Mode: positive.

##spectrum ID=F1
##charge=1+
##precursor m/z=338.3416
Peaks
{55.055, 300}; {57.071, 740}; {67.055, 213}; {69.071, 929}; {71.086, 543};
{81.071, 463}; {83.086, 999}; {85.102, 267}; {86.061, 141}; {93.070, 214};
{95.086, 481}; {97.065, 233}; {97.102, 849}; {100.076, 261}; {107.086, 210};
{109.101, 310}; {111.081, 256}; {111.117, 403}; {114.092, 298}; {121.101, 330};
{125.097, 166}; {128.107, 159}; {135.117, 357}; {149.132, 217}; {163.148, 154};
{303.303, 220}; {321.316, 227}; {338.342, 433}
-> Likely formula C22H43NO ([M+H]+, ion C22H44NO+). Class: Fatty Acyls. (p = 0.94). Elutes at 10.8 min.
Fragment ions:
  338.342 C22H44NO+ precursor
  321.316 C22H41O+ loss of NH3
  163.148 C12H19+ loss of C10H25NO
  149.132 C11H17+ loss of C11H27NO
  135.117 C10H15+
  128.107 C7H14NO+
  125.097 C8H13O+
  121.101 C9H13+
  114.092 C6H12NO+
  111.117 C8H15+
  111.081 C7H11O+
  109.101 C8H13+
  107.086 C8H11+
  100.076 C5H10NO+
  97.102 C7H13+
  97.065 C6H9O+
  95.086 C7H11+
  93.070 C7H9+
  86.061 C4H8NO+
  85.102 C6H13+
  83.086 C6H11+
  81.071 C6H9+
  71.086 C5H11+
  69.071 C5H9+
  67.055 C5H7+
  57.071 C4H9+
  55.055 C4H7+

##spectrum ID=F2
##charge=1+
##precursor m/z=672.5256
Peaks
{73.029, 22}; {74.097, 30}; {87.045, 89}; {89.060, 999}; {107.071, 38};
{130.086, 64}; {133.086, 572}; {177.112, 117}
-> Likely CCCCCCCCCCCCCCOCCOCCOCCOCCOCCOCCOCCOCCOCCOCCO or a close isomer (C34H70O11, [M+NH4]+). Class: Organooxygen compounds. (p = 0.73). Elutes at 10.8 min.
Fragment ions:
  177.112 C8H17O4+
  133.086 C6H13O3+
  89.060 C4H9O2+
  87.045 C4H7O2+
Ranked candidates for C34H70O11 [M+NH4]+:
  CCCCCCCCCCCCCCOCCOCCOCCOCCOCCOCCOCCOCCOCCOCCO (0.73)
  other (0.27)

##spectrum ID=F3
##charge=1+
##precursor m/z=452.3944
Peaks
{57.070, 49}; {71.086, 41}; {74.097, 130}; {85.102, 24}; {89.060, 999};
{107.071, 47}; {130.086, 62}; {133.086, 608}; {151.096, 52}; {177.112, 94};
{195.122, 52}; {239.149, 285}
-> Likely CCCCCCCCCCCCCCOCCOCCOCCOCCOCCO or a close isomer (C24H50O6, [M+NH4]+). Class: Organooxygen compounds. (p = 0.74). Elutes at 10.9 min.
Fragment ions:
  239.149 C10H23O6+
  195.122 C8H19O5+
  151.096 C6H15O4+
  107.071 C4H11O3+
  71.086 C5H11+
  57.070 C4H9+
Ranked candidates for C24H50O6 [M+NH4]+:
  CCCCCCCCCCCCCCOCCOCCOCCOCCOCCO (0.74)
  other (0.26)

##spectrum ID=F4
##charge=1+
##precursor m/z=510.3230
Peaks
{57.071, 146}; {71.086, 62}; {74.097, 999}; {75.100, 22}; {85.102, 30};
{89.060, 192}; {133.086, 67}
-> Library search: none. Formula: undetermined. Low-mass fragments fit 133.086 C6H13O3+, 89.060 C4H9O2+, 74.097 C4H12N+. Possible markers: 89.060 (polyethylene glycol unit). Elutes at 11.1 min.

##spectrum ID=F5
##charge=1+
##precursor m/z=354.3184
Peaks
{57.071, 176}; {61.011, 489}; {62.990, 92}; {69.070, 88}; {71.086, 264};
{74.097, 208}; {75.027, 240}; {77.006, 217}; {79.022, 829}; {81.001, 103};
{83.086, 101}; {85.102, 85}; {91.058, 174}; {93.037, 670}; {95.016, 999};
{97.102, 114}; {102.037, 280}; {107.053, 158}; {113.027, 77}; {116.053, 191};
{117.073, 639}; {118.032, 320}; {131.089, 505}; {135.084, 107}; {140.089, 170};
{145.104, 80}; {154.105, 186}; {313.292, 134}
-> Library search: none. Formula: undetermined. Low-mass fragments fit 97.102 C7H13+, 85.102 C6H13+, 83.086 C6H11+, 69.070 C5H9+. Elutes at 11.2 min.

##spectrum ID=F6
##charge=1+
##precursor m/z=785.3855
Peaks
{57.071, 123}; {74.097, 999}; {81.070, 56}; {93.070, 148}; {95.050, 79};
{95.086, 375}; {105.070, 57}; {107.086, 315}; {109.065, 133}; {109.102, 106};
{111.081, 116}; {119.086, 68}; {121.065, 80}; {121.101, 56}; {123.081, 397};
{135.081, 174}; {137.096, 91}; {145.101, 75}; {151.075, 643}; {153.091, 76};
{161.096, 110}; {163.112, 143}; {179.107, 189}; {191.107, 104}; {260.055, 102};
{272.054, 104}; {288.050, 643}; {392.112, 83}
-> Tentative composition C41H57N2O13+. (p = 0.71). Elutes at 11.2 min.
Fragment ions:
  288.050 C14H10NO6+
  260.055 C13H10NO5+
  191.107 C12H15O2+
  179.107 C11H15O2+
  163.112 C11H15O+
  161.096 C11H13O+
  153.091 C9H13O2+
  151.075 C9H11O2+
  145.101 C11H13+
  137.096 C9H13O+
  135.081 C9H11O+
  123.081 C8H11O+
  121.101 C9H13+
  121.065 C8H9O+
  119.086 C9H11+
  111.081 C7H11O+
  109.102 C8H13+
  109.065 C7H9O+
  107.086 C8H11+
  105.070 C8H9+
  95.086 C7H11+
  95.050 C6H7O+
  93.070 C7H9+
  81.070 C6H9+
  74.097 C4H12N+
  57.071 C4H9+

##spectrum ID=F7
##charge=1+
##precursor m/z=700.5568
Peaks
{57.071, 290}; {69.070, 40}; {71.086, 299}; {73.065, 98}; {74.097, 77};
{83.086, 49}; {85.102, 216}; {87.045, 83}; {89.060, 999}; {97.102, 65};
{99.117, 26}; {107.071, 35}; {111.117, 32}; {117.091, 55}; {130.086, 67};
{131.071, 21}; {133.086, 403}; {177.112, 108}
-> [M+NH4]+ of C36H74O11; a weak lead is CCCCCCCCCCCCCCCCOCCOCCOCCOCCOCCOCCOCCOCCOCCOCCO or something close to it. (p = 0.51). Elutes at 11.3 min.
Fragment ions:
  177.112 C8H17O4+
  133.086 C6H13O3+
  117.091 C6H13O2+
  97.102 C7H13+
  89.060 C4H9O2+
  87.045 C4H7O2+
  85.102 C6H13+
  83.086 C6H11+
  73.065 C4H9O+
  71.086 C5H11+
  69.070 C5H9+
  57.071 C4H9+
Ranked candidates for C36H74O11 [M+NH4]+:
  CCCCCCCCCCCCCCCCOCCOCCOCCOCCOCCOCCOCCOCCOCCOCCO (0.51)
  other (0.49)

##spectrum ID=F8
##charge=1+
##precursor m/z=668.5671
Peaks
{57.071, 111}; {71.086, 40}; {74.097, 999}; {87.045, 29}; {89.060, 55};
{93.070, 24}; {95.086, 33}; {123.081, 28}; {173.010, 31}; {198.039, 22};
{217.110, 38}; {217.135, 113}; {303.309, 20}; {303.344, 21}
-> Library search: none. Formula: undetermined. Low-mass fragments fit 89.060 C4H9O2+, 74.097 C4H12N+. Elutes at 11.4 min.

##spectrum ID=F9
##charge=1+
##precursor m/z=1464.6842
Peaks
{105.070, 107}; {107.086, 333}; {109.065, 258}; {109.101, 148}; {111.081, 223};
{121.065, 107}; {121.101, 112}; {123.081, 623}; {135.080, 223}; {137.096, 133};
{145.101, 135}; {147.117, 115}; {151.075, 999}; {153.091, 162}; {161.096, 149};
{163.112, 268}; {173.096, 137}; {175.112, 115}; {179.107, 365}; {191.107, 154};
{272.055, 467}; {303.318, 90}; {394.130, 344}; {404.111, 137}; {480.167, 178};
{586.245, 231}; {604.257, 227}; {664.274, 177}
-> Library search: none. Formula: undetermined. Low-mass fragments fit 163.112 C11H15O+, 147.117 C11H15+, 145.101 C11H13+, 137.096 C9H13O+, 135.080 C9H11O+, 123.081 C8H11O+, 121.101 C9H13+, 121.065 C8H9O+, 111.081 C7H11O+, 109.101 C8H13+, 109.065 C7H9O+, 107.086 C8H11+, 105.070 C8H9+. Elutes at 11.6 min.

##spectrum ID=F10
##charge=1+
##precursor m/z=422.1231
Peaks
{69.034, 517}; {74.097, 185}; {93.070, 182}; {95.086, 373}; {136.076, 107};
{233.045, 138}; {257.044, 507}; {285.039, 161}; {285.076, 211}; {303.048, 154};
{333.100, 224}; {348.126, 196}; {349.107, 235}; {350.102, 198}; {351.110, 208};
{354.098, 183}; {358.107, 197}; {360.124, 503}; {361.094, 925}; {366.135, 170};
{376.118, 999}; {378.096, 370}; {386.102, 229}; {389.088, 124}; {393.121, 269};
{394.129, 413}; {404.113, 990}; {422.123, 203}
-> Tentative composition C23H20NO7+. (p = 0.70). Elutes at 11.6 min.
Fragment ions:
  422.123 C23H20NO7+ precursor
  404.113 C23H18NO6+ loss of H2O
  394.129 C22H20NO6+ loss of CO
  393.121 C22H19NO6+•
  386.102 C23H16NO5+ loss of 2 H2O
  376.118 C22H18NO5+ loss of CH2O2
  361.094 C21H15NO5+•
  360.124 C22H18NO4+ loss of CH2O3
  358.107 C22H16NO4+ loss of CH2O2 + H2O
  354.098 C19H16NO6+ loss of C4H4O
  351.110 C20H17NO5+•
  350.102 C20H16NO5+ loss of C3H4O2
  349.107 C21H17O5+ loss of C2H3NO2
  333.100 C20H15NO4+•
  285.076 C16H13O5+ loss of C7H7NO2
  285.039 C15H9O6+ loss of C8H11NO
  257.044 C14H9O5+ loss of C9H11NO2
  233.045 C12H9O5+ loss of C11H11NO2
  136.076 C8H10NO+
  95.086 C7H11+
  93.070 C7H9+
  69.034 C4H5O+

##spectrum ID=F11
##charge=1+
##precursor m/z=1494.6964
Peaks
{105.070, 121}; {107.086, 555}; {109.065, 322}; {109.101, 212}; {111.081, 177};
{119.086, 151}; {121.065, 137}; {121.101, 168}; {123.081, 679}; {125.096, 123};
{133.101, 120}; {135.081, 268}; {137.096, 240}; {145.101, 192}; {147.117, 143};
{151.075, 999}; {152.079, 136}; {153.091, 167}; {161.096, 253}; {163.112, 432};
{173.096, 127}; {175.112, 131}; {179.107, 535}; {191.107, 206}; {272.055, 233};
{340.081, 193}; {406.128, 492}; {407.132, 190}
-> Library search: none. Formula: undetermined. Low-mass fragments fit 163.112 C11H15O+, 147.117 C11H15+, 145.101 C11H13+, 137.096 C9H13O+, 135.081 C9H11O+, 133.101 C10H13+, 125.096 C8H13O+, 123.081 C8H11O+, 121.101 C9H13+, 121.065 C8H9O+, 119.086 C9H11+, 111.081 C7H11O+, 109.101 C8H13+, 109.065 C7H9O+, 107.086 C8H11+, 105.070 C8H9+. Elutes at 11.6 min.

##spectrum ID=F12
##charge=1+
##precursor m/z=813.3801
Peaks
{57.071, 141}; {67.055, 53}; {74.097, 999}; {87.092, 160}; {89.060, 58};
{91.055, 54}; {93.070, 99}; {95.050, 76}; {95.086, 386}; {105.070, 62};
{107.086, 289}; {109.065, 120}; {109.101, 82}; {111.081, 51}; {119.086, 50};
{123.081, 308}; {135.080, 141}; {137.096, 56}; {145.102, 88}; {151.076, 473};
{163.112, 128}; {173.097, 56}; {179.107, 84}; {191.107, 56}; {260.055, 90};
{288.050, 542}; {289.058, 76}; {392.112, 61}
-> [M+H]+ of C42H56N2O14; a weak lead is CCCCOC(=O)Nc1c2c(O)c3c(O)c(C)c4c(c3c1O)C(=O)C(C)(OC=CC(OC)C(C)C(OC(C)=O)C(C)C(O)C(C)C(O)C(C)C=CC=C(C)C(=O)N2)O4 or something close to it. (p = 0.52). Elutes at 11.7 min.
Fragment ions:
  288.050 C14H10NO6+
  191.107 C12H15O2+
  179.107 C11H15O2+
  173.097 C12H13O+
  163.112 C11H15O+
  151.076 C9H11O2+
  145.102 C11H13+
  137.096 C9H13O+
  135.080 C9H11O+
  123.081 C8H11O+
  119.086 C9H11+
  111.081 C7H11O+
  109.101 C8H13+
  109.065 C7H9O+
  107.086 C8H11+
  105.070 C8H9+
  95.086 C7H11+
  95.050 C6H7O+
  93.070 C7H9+
  91.055 C7H7+
  89.060 C4H9O2+
  87.092 C4H11N2+
  74.097 C4H12N+
  67.055 C5H7+
  57.071 C4H9+
Ranked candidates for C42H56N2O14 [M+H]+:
  COC1C=COC2(C)Oc3c(C)c(O)c4c(O)c(c(NC(=O)OCC(C)C)c(O)c4c3C2=O)NC(=O)C(C)=CC=CC(C)C(O)C(C)C(O)C(C)C(OC(C)=O)C1C (0.06)
  CCCCOC(=O)Nc1c2c(O)c3c(O)c(C)c4c(c3c1O)C(=O)C(C)(OC=CC(OC)C(C)C(OC(C)=O)C(C)C(O)C(C)C(O)C(C)C=CC=C(C)C(=O)N2)O4 (0.04)
  CCN(CC)C(=O)Oc1c2c(O)c3c(O)c(C)c4c(c3c1O)C(=O)C(C)(OC=CC(OC)C(C)C(OC(C)=O)C(C)C(O)C(C)C(O)C(C)C=CC=C(C)C(=O)N2)O4 (in silico) (0.03)
  CCOCCON=Cc1c2c(O)c3c(O)c(C)c4c(c3c1O)C(=O)C(C)(OC=CC(OC)C(C)C(OC(C)=O)C(C)C(O)C(C)C(O)C(C)C=CC=C(C)C(=O)N2)O4 (0.03)
  other (0.84)

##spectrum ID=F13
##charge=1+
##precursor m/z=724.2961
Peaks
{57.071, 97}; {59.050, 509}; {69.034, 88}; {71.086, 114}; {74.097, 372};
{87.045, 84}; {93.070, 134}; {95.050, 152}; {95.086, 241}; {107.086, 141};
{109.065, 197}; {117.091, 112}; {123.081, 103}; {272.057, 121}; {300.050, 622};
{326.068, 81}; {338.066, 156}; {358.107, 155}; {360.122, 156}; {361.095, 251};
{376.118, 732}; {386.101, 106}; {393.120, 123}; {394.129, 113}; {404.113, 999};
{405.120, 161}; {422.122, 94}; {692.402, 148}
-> Likely formula C38H45NO13 ([M+H]+, ion C38H46NO13+). Class: Naphthofurans. (p = 0.77). Elutes at 11.7 min.
Fragment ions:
  405.120 C20H21O9+
  404.113 C23H18NO6+
  394.129 C22H20NO6+
  393.120 C19H21O9+
  376.118 C22H18NO5+
  361.095 C21H15NO5+•
  358.107 C22H16NO4+
  338.066 C18H12NO6+
  300.050 C15H10NO6+
  123.081 C8H11O+
  117.091 C6H13O2+
  109.065 C7H9O+
  107.086 C8H11+
  95.086 C7H11+
  95.050 C6H7O+
  93.070 C7H9+
  87.045 C4H7O2+
  74.097 C4H12N+
  71.086 C5H11+
  69.034 C4H5O+
  59.050 C3H7O+
  57.071 C4H9+
Ranked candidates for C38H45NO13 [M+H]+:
  COC1C=COC2(C)Oc3c(C)c(O)c4c(c3C2=O)C(=O)C=C(NC(=O)C(C)=CC=CC(C)C(OC=O)C(C)C(O)C(C)C(OC(C)=O)C1C)C4=O (0.32)
  C=C1C=CC=C(C)C(=O)Nc2c(C=O)c(O)c3c4c(c(C)c(O)c3c2O)OC(C)(OC=CC(OC)C(C)C(OC(C)=O)C(C)C(O)C(C)C1O)C4=O (0.16)
  COC1C=COC2(C)Oc3c(C)c(O)c4c(c3C2=O)C(=O)C(=CO)C(=NC(=O)C(C)=CC=CC(C)C(O)C(C)C(O)C(C)C(OC(C)=O)C1C)C4=O (0.12)
  COC1C=COC2(C)Oc3ccc4c(c3C2=O)C2(C=C(NC(=O)C(C)=CC=CC(C)C(O)C(C)C(O)C(C)C(OC(C)=O)C1C)C4=O)OCC(=O)O2 (0.11)
  other (0.29)

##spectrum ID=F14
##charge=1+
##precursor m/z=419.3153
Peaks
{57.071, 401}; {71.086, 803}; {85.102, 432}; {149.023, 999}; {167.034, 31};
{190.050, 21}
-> Likely formula C26H42O4 ([M+H]+, ion C26H43O4+). (p = 0.99). Elutes at 11.7 min.
Fragment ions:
  149.023 C8H5O3+
  85.102 C6H13+
  71.086 C5H11+
  57.071 C4H9+
Ranked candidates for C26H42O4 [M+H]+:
  Diisononyl phthalate, CC(C)CCCCCCOC(=O)c1ccccc1C(=O)OCCCCCCC(C)C (0.30)
  Bis(3,5,5-trimethylhexyl) phthalate, CC(CCOC(=O)c1ccccc1C(=O)OCCC(C)CC(C)(C)C)CC(C)(C)C (0.05)
  bis(2,4-dimethylheptyl) benzene-1,2-dicarboxylate, CCCC(C)CC(C)COC(=O)c1ccccc1C(=O)OCC(C)CC(C)CCC (0.03)
  other (0.62)

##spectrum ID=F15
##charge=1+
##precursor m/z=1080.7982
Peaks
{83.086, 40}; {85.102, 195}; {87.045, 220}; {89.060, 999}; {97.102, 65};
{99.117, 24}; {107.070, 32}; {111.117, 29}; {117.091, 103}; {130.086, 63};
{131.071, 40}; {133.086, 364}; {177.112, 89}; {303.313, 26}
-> Likely formula C54H110O19 ([M+NH4]+, ion C54H114NO19+). Class: Organooxygen compounds. (p = 0.88). Elutes at 11.7 min.
Fragment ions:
  177.112 C8H17O4+
  133.086 C6H13O3+
  117.091 C6H13O2+
  97.102 C7H13+
  89.060 C4H9O2+
  87.045 C4H7O2+
  85.102 C6H13+
Ranked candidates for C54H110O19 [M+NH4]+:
  CCCCCCCCCCCCCCCCCCOCCOCCOCCOCCOCCOCCOCCOCCOCCOCCOCCOCCOCCOCCOCCOCCOCCOCCO (0.48)
  other (0.52)

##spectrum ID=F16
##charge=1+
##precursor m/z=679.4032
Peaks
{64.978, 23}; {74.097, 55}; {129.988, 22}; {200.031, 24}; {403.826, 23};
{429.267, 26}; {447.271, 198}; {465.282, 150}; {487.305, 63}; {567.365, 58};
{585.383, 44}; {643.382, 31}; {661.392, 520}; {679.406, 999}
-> [M+Na]+ of C35H60O11; a weak lead is Monensin B, COC(C(C)C(=O)O)C(C)C1OC2(CCC(C)(C3CCC(C)(C4OC(C5OC(O)(CO)C(C)CC5C)CC4C)O3)O2)CC(O)C1C or something close to it. (p = 0.52). Elutes at 11.7 min.
Fragment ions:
  679.406 C35H60NaO11+ precursor
  661.392 C35H58NaO10+ loss of H2O
  487.305 C27H44NaO6+ loss of C8H16O5
  465.282 C24H42NaO7+
  447.271 C24H40NaO6+
Ranked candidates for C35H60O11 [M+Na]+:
  Monensin B, COC(C(C)C(=O)O)C(C)C1OC2(CCC(C)(C3CCC(C)(C4OC(C5OC(O)(CO)C(C)CC5C)CC4C)O3)O2)CC(O)C1C (0.43)
  other (0.57)

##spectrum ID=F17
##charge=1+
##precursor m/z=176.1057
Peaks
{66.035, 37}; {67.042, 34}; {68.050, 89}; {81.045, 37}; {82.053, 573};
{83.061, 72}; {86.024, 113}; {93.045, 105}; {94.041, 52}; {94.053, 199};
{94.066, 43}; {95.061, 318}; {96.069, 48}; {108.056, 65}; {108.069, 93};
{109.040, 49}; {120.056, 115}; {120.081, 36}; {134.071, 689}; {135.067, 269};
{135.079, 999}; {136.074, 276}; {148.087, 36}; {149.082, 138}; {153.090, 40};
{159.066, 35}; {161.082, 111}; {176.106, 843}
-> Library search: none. Formula: undetermined. Low-mass fragments fit 161.082 C8H9N4+, 135.067 C6H7N4+, 134.071 C7H8N3+, 120.056 C6H6N3+. Elutes at 11.7 min.

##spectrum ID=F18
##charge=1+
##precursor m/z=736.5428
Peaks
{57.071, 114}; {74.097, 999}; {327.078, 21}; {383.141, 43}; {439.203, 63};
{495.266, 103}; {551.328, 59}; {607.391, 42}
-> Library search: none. Candidate ion formulas, none certain: C46H75NO4P+, score 0.15. Low-mass fragments fit 74.097 C4H12N+. Elutes at 11.8 min.

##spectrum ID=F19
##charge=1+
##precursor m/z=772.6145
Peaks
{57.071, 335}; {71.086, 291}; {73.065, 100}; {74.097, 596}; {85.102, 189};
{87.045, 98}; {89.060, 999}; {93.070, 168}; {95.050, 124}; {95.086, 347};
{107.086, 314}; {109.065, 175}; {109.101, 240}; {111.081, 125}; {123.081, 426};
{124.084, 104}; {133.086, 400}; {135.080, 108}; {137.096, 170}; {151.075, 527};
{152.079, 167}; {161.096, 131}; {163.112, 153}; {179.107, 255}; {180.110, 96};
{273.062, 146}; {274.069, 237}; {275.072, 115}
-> Tentative composition C40H86NO12+. (p = 0.56). Elutes at 11.9 min.
Fragment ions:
  179.107 C11H15O2+
  163.112 C11H15O+
  161.096 C11H13O+
  151.075 C9H11O2+
  137.096 C9H13O+
  135.080 C9H11O+
  133.086 C6H13O3+
  123.081 C8H11O+
  111.081 C7H11O+
  109.101 C8H13+
  109.065 C7H9O+
  107.086 C8H11+
  95.086 C7H11+
  95.050 C6H7O+
  93.070 C7H9+
  89.060 C4H9O2+
  87.045 C4H7O2+
  85.102 C6H13+
  73.065 C4H9O+
  71.086 C5H11+
  57.071 C4H9+

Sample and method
MS platform: Q Exactive HF
Preparation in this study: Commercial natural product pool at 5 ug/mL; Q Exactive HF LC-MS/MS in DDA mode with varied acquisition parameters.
Dose: 5 ug/mL
Material: commercial natural products pool
Method: DDA, AGC target 1E6
Data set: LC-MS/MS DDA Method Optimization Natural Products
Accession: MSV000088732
